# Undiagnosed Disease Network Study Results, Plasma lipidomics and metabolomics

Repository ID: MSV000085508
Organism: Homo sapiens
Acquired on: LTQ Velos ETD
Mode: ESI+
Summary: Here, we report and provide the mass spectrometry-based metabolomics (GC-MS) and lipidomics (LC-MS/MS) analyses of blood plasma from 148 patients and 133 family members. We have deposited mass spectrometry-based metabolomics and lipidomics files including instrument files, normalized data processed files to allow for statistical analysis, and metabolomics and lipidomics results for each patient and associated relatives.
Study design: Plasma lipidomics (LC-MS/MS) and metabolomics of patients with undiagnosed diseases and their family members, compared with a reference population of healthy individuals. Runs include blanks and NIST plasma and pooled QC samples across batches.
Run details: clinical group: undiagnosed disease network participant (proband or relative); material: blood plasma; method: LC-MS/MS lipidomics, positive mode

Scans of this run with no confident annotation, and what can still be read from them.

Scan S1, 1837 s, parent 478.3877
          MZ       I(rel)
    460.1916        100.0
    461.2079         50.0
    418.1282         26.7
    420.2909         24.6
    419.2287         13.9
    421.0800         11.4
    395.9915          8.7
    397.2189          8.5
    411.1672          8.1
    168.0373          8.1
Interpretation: Best ion formula, uncertain: C29H52NO4+. This scan alone may not settle the call. Much of the strong signal is not assigned to this ion.

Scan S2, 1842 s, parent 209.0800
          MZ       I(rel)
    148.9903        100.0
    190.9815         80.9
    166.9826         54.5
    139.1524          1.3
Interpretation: Best ion formula, uncertain: C11H13O4+. Much of the strong signal is not assigned to this ion.

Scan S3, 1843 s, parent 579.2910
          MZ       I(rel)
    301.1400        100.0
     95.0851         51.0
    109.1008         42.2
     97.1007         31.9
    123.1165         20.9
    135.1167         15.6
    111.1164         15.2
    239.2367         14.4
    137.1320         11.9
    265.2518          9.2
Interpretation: Best ion formula, uncertain: C32H44NaO8+. Confidence 0.59.
Annotated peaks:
- 95.0851 = C7H11+
- 97.1007 = C7H13+
- 109.1008 = C8H13+
- 111.1164 = C8H15+
- 123.1165 = C9H15+
- 135.1167 = C10H15+
- 137.1320 = C10H17+
- 239.2367 = C16H31O+
- 265.2518 = C18H33O+
- 301.1400 = C16H22NaO4+

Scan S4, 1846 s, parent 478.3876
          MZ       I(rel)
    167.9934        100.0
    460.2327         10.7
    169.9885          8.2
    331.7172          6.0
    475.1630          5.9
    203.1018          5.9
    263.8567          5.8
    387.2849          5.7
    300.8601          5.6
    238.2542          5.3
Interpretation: Best ion formula, uncertain: C29H52NO4+. This scan alone may not settle the call.

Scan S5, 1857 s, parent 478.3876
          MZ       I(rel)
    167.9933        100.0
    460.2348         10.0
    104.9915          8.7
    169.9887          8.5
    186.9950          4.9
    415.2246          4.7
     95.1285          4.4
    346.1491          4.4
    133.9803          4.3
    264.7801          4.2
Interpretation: Best ion formula, uncertain: C29H52NO4+. This scan alone may not settle the call.

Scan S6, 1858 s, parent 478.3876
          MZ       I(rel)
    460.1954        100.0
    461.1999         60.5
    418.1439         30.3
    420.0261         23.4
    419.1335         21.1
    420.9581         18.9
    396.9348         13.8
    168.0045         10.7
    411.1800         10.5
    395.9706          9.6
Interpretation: Best ion formula, uncertain: C29H52NO4+. Much of the strong signal is not assigned to this ion.

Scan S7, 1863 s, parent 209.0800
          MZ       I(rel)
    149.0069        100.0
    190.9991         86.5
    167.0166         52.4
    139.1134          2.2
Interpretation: Best ion formula, uncertain: C11H13O4+. This scan alone may not settle the call. Much of the strong signal is not assigned to this ion.

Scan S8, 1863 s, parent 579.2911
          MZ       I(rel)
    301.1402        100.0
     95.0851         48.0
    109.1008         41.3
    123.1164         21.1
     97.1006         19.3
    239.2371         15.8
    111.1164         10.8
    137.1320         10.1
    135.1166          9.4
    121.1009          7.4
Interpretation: Best ion formula, uncertain: C32H44NaO8+. Confidence 0.59.
Annotated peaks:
- 95.0851 = C7H11+
- 97.1006 = C7H13+
- 109.1008 = C8H13+
- 111.1164 = C8H15+
- 121.1009 = C9H13+
- 123.1164 = C9H15+
- 135.1166 = C10H15+
- 137.1320 = C10H17+
- 239.2371 = C16H31O+
- 301.1402 = C16H22NaO4+

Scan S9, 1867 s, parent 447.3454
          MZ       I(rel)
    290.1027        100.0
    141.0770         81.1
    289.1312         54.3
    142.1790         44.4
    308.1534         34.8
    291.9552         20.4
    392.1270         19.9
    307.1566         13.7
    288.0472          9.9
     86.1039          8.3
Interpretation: Best ion formula, uncertain: C28H47O4+. This scan alone may not settle the call. Much of the strong signal is not assigned to this ion.

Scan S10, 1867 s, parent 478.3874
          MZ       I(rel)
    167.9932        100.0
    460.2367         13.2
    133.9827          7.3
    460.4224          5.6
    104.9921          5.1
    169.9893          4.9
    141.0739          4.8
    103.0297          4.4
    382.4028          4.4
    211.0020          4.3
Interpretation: Best ion formula, uncertain: C29H52NO4+. This scan alone may not settle the call. Much of the strong signal is not assigned to this ion.

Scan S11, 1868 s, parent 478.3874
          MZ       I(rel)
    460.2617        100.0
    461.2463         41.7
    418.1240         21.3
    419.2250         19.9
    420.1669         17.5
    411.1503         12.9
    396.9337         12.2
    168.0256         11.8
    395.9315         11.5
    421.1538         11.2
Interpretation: Best ion formula, uncertain: C29H52NO4+. Much of the strong signal is not assigned to this ion.

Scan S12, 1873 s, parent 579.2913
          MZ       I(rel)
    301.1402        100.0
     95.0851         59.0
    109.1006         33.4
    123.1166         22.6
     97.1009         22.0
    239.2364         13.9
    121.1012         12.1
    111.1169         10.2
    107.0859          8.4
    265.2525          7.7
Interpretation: Best ion formula, uncertain: C32H44NaO8+. Confidence 0.59.
Annotated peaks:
- 95.0851 = C7H11+
- 97.1009 = C7H13+
- 107.0859 = C8H11+
- 109.1006 = C8H13+
- 111.1169 = C8H15+
- 121.1012 = C9H13+
- 123.1166 = C9H15+
- 239.2364 = C16H31O+
- 265.2525 = C18H33O+
- 301.1402 = C16H22NaO4+

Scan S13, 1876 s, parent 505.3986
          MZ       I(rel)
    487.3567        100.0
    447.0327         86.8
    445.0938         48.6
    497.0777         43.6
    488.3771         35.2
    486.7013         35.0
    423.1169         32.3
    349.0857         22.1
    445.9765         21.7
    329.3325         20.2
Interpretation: Best ion formula, uncertain: C30H53N2O4+. This scan alone may not settle the call.

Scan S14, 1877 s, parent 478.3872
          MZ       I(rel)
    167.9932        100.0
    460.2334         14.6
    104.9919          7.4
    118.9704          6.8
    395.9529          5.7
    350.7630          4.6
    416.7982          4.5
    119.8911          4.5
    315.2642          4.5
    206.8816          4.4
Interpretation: Best ion formula, uncertain: C29H52NO4+. This scan alone may not settle the call. Much of the strong signal is not assigned to this ion.

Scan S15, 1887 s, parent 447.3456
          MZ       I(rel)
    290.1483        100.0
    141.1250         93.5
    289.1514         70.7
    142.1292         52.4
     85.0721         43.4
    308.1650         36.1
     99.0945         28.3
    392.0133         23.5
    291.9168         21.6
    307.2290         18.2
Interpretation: Best ion formula, uncertain: C28H47O4+. This scan alone may not settle the call. Much of the strong signal is not assigned to this ion.

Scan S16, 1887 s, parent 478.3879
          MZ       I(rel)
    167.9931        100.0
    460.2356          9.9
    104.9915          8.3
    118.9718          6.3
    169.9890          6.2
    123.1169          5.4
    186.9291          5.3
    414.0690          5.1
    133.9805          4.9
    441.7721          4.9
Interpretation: Best ion formula, uncertain: C29H52NO4+. This scan alone may not settle the call.

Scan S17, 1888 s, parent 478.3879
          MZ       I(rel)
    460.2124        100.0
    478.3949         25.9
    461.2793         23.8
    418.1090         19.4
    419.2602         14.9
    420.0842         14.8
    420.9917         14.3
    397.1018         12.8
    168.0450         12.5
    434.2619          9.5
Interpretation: Best ion formula, uncertain: C29H52NO4+. This scan alone may not settle the call. Much of the strong signal is not assigned to this ion.

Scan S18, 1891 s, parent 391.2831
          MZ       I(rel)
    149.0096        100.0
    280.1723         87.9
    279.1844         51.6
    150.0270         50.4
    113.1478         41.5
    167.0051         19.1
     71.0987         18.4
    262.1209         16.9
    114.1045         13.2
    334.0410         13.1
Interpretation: The ion is C24H39O4+. This scan alone may not settle the call. Much of the strong signal is not assigned to this ion.

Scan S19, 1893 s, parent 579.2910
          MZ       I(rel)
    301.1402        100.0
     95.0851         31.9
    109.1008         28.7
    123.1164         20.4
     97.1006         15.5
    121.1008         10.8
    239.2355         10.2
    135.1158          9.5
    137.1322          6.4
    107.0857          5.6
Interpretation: Best ion formula, uncertain: C32H44NaO8+. Confidence 0.59.
Annotated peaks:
- 95.0851 = C7H11+
- 97.1006 = C7H13+
- 107.0857 = C8H11+
- 109.1008 = C8H13+
- 121.1008 = C9H13+
- 123.1164 = C9H15+
- 135.1158 = C10H15+
- 137.1322 = C10H17+
- 239.2355 = C16H31O+
- 301.1402 = C16H22NaO4+

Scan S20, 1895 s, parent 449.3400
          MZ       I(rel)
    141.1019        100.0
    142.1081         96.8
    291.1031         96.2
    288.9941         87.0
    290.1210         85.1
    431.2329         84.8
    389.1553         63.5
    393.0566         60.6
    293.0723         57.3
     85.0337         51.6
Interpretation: Fragments with one fitting formula: 142.1081 C5H12N5+, 141.1019 C7H13N2O+. No formula scored well. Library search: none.

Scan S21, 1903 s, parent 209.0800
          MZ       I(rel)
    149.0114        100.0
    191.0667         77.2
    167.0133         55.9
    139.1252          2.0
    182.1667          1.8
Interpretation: C11H13O4+; most likely C11H12O4 as [M+H]+. No structure assigned. Much of the strong signal is not assigned to this ion.

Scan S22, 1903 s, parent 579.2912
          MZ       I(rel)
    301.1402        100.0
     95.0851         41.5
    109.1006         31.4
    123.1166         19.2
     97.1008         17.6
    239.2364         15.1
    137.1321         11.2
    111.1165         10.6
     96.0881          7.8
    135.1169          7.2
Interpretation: Best ion formula, uncertain: C32H44NaO8+. Confidence 0.59.
Annotated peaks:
- 95.0851 = C7H11+
- 97.1008 = C7H13+
- 109.1006 = C8H13+
- 111.1165 = C8H15+
- 123.1166 = C9H15+
- 135.1169 = C10H15+
- 137.1321 = C10H17+
- 239.2364 = C16H31O+
- 301.1402 = C16H22NaO4+

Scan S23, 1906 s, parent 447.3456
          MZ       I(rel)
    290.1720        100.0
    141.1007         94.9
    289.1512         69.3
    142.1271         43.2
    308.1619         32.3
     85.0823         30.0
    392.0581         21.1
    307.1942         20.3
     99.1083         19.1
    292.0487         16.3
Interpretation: Best ion formula, uncertain: C28H47O4+. This scan alone may not settle the call. Much of the strong signal is not assigned to this ion.

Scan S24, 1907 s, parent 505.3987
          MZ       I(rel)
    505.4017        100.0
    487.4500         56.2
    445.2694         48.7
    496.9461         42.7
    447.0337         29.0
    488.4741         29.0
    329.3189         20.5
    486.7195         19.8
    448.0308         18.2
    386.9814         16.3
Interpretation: Best ion formula, uncertain: C30H53N2O4+. This scan alone may not settle the call. Much of the strong signal is not assigned to this ion.

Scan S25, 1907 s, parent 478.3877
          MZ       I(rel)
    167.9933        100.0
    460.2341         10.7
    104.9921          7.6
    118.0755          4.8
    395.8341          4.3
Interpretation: Best ion formula, uncertain: C29H52NO4+. This scan alone may not settle the call. Much of the strong signal is not assigned to this ion.

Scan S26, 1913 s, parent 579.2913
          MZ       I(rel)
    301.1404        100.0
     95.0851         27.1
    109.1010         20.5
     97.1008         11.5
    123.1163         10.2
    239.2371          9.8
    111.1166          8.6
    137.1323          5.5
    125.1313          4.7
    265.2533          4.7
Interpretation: Best ion formula, uncertain: C32H44NaO8+. Confidence 0.59.
Annotated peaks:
- 95.0851 = C7H11+
- 97.1008 = C7H13+
- 109.1010 = C8H13+
- 111.1166 = C8H15+
- 123.1163 = C9H15+
- 125.1313 = C9H17+
- 137.1323 = C10H17+
- 239.2371 = C16H31O+
- 301.1404 = C16H22NaO4+

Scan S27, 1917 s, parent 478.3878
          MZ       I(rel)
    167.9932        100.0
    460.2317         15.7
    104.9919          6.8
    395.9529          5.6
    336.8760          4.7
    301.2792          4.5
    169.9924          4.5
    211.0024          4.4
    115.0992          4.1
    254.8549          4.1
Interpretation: Best ion formula, uncertain: C29H52NO4+. This scan alone may not settle the call. Much of the strong signal is not assigned to this ion.

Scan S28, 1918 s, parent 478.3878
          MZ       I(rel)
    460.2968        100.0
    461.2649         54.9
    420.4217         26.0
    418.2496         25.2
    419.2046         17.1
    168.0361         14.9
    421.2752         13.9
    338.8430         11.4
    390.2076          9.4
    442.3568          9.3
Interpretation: Best ion formula, uncertain: C29H52NO4+. This scan alone may not settle the call. Much of the strong signal is not assigned to this ion.

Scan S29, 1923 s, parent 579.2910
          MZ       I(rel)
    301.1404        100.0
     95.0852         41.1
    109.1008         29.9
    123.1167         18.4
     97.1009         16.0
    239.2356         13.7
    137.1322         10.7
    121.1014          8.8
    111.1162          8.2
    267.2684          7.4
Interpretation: Best ion formula, uncertain: C32H44NaO8+. Confidence 0.59.
Annotated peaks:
- 95.0852 = C7H11+
- 97.1009 = C7H13+
- 109.1008 = C8H13+
- 111.1162 = C8H15+
- 121.1014 = C9H13+
- 123.1167 = C9H15+
- 137.1322 = C10H17+
- 239.2356 = C16H31O+
- 267.2684 = C18H35O+
- 301.1404 = C16H22NaO4+

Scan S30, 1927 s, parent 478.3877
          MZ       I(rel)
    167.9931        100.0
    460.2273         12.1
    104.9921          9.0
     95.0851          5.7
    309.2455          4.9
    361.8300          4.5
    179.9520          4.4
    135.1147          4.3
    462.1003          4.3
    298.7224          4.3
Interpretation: Best ion formula, uncertain: C29H52NO4+. This scan alone may not settle the call. Much of the strong signal is not assigned to this ion.

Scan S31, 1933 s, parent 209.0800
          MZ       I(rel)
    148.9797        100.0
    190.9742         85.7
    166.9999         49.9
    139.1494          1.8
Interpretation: The ion is C11H13O4+. This scan alone may not settle the call. Much of the strong signal is not assigned to this ion.

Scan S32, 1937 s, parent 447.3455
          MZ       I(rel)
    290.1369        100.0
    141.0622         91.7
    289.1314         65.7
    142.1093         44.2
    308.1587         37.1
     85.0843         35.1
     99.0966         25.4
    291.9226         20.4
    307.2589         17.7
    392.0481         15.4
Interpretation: Best ion formula, uncertain: C28H47O4+. This scan alone may not settle the call. Much of the strong signal is not assigned to this ion.

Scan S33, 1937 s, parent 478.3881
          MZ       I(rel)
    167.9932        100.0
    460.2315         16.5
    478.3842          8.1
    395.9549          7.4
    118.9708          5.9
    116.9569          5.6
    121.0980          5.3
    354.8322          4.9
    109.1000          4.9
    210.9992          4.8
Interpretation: Best ion formula, uncertain: C29H52NO4+. This scan alone may not settle the call. Much of the strong signal is not assigned to this ion.

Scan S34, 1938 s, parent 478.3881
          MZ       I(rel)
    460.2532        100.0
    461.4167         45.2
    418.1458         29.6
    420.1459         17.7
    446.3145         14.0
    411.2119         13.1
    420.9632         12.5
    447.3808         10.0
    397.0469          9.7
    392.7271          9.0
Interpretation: Best ion formula, uncertain: C29H52NO4+. This scan alone may not settle the call. Much of the strong signal is not assigned to this ion.
